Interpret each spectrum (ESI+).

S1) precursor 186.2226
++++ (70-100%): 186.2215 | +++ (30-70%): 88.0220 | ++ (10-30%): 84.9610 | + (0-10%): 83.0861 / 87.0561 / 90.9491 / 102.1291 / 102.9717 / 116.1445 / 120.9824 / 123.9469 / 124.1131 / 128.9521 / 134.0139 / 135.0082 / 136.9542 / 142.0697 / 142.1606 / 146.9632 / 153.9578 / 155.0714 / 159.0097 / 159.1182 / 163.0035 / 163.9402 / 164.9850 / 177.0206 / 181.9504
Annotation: The ion is C12H28N+. Possibly formed in the source. RT = 6.0 min

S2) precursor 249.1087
++++ (70-100%): 249.1091 [C12H18NaO4+ precursor] | ++ (10-30%): 81.0708 [C6H9+ loss of C6H9NaO4] / 95.0867 [C7H11+ loss of C5H7NaO4] / 111.0450 [C6H7O2+ loss of C6H11NaO2] / 161.0975 [C11H13O+ loss of CH5NaO3] | + (0-10%): 79.0554 [C6H7+ loss of C6H11NaO4] / 84.9610 / 124.0882 / 161.0847 / 193.0634 / 207.1214 / 226.9571
Annotation: Tentative composition C12H18NaO4+. A better scan would help confirm this. RT = 6.0 min

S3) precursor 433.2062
++++ (70-100%): 155.0701 [C8H11O3+] | +++ (30-70%): 433.2064 [C20H33O10+ precursor] | ++ (10-30%): 111.0443 [C6H7O2+] / 173.0807 [C8H13O4+] / 217.1068 [C10H17O5+] | + (0-10%): 83.0497 [C5H7O+] / 127.0754 [C7H11O2+] / 129.0547 [C6H9O3+] / 156.0735 / 218.1099 / 261.1324 / 345.1542 / 389.1803 [C18H29O9+ loss of C2H4O] / 390.1847
Annotation: [M+H]+ of C20H32O10; best candidate, uncertain: 1,4,7,14,17,20-hexaoxacyclohexacosane-8,13,21,26-tetrone, O=C1CCCCC(=O)OCCOCCOC(=O)CCCCC(=O)OCCOCCO1. Class: Carboxylic acids and derivatives. RT = 6.0 min.
Chance of each structure for C20H32O10 [M+H]+: 1,4,7,14,17,20-hexaoxacyclohexacosane-8,13,21,26-tetrone, O=C1CCCCC(=O)OCCOCCOC(=O)CCCCC(=O)OCCOCCO1 0.67 | not listed 0.33

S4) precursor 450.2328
++++ (70-100%): 155.0702 [C8H11O3+] / 433.2064 [C20H33O10+ loss of NH3] | ++ (10-30%): 173.0808 [C8H13O4+] / 217.1068 [C10H17O5+] / 389.1807 [C18H29O9+ loss of C2H7NO] / 434.2096 | + (0-10%): 83.0497 [C5H7O+] / 111.0443 [C6H7O2+] / 127.0769 / 129.0565 / 156.0759 / 218.1138 / 261.1377 / 433.1497 / 435.2210
Annotation: [M+NH4]+ of C20H32O10, probably 1,4,7,14,17,20-hexaoxacyclohexacosane-8,13,21,26-tetrone, O=C1CCCCC(=O)OCCOCCOC(=O)CCCCC(=O)OCCOCCO1. Class: Carboxylic acids and derivatives. RT = 6.1 min.
Chance of each structure for C20H32O10 [M+NH4]+: 1,4,7,14,17,20-hexaoxacyclohexacosane-8,13,21,26-tetrone, O=C1CCCCC(=O)OCCOCCOC(=O)CCCCC(=O)OCCOCCO1 0.74 | not listed 0.26

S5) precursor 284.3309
++++ (70-100%): 284.3306 [C19H42N+ precursor] | ++ (10-30%): 186.2215 [C12H28N+ loss of C7H14] | + (0-10%): 81.0709 / 83.0866 / 85.1022 [C6H13+ loss of C13H29N] / 95.0869 / 97.1024 / 99.0818 / 102.1289 / 109.1024 / 116.1450 [C7H18N+ loss of C12H24] / 121.1024 / 187.2277 / 198.2238 / 228.2708 / 238.9181
Annotation: Tentative composition C19H42N+. RT = 6.1 min

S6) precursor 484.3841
++++ (70-100%): 89.0602 [C4H9O2+] | +++ (30-70%): 133.0859 [C6H13O3+] | ++ (10-30%): 85.1026 [C6H13+] / 177.1147 / 327.2008 [C14H31O8+ loss of C10H23N] / 467.3580 [C24H51O8+ loss of NH3] | + (0-10%): 87.0448 / 90.0644 / 99.1183 [C7H15+] / 107.0718 / 117.0921 / 134.0912 / 141.1658 / 221.1415 / 229.2194 / 239.1530 / 273.2426 / 283.1774 / 468.3695
Annotation: [M+NH4]+ of C24H50O8; a weak lead is CCCCCCCCCCOCCOCCOCCOCCOCCOCCOCCO or something close to it. Class: Organooxygen compounds. RT = 6.1 min.
Chance of each structure for C24H50O8 [M+NH4]+: CCCCCCCCCCOCCOCCOCCOCCOCCOCCOCCO 0.66 | not listed 0.34

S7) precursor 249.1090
++++ (70-100%): 133.0647 [C9H9O+ loss of C3H9NaO3] / 249.1092 [C12H18NaO4+ precursor] | +++ (30-70%): 193.1226 | + (0-10%): 81.0711 [C6H9+ loss of C6H9NaO4] / 81.0958 / 95.0866 [C7H11+ loss of C5H7NaO4] / 105.9557 / 107.0707 [C4H11O3+ loss of C8H7NaO] / 137.0612 [C8H9O2+ loss of C4H9NaO2] / 138.9215 / 175.0520 / 226.9556 / 245.1079
Annotation: Tentative composition C12H18NaO4+. A better scan would help confirm this. RT = 6.2 min

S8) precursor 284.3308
++++ (70-100%): 284.3306 [C19H42N+ precursor] | ++ (10-30%): 186.2215 [C12H28N+ loss of C7H14] | + (0-10%): 81.0710 / 83.0866 [C6H11+] / 85.1024 [C6H13+ loss of C13H29N] / 89.0611 / 95.0869 / 97.1027 [C7H13+ loss of C12H29N] / 99.0818 / 102.1290 [C6H16N+ loss of C13H26] / 109.1021 / 121.1021 / 123.1181 / 138.0561 / 187.2274 / 226.0228
Annotation: Tentative composition C19H42N+. RT = 6.2 min

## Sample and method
Source: Homo sapiens
MS platform: Q Exactive
Study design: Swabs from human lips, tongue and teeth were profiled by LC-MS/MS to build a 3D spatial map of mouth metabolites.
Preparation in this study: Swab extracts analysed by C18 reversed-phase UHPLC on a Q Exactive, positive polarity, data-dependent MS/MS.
Method: C18 RP-UHPLC, Q Exactive, positive mode
Material: mouth swab
Project: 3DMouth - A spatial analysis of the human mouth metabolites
